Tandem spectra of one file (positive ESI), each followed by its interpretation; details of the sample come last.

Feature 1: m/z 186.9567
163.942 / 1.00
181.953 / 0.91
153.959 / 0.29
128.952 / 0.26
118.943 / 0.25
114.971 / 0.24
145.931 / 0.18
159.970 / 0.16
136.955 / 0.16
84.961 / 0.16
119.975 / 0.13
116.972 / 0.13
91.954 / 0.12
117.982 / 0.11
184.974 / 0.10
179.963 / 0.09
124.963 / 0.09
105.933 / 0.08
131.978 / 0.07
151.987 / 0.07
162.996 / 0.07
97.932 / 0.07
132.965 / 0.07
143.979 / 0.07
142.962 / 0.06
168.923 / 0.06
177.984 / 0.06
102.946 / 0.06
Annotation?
Likely inorganic or metal-containing ion. RT = 15.0 min

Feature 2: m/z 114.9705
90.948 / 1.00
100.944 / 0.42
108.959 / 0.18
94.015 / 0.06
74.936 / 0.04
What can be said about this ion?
Likely inorganic or metal-containing ion. A better scan would help confirm this. RT = 15.0 min

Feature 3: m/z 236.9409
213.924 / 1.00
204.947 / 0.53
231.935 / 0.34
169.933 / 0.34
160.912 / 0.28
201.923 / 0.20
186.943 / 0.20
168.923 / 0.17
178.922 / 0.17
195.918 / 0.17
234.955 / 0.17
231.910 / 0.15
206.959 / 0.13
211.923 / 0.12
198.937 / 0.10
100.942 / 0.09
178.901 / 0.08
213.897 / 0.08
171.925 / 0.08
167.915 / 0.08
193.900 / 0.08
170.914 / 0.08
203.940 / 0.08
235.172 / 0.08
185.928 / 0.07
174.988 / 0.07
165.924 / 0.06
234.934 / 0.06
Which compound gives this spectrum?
Likely inorganic or metal-containing ion. A better scan would help confirm this. RT = 15.0 min

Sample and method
Organism or sample type: Citrus sinensis
MS platform: maXis 4G
Preparation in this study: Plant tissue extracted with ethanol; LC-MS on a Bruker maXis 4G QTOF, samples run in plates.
Strain: Hamlin
Genotype: rootstock: Swingle
Health: Survivor
Material: Budwood
Hlb disease rating: 1.5
Title: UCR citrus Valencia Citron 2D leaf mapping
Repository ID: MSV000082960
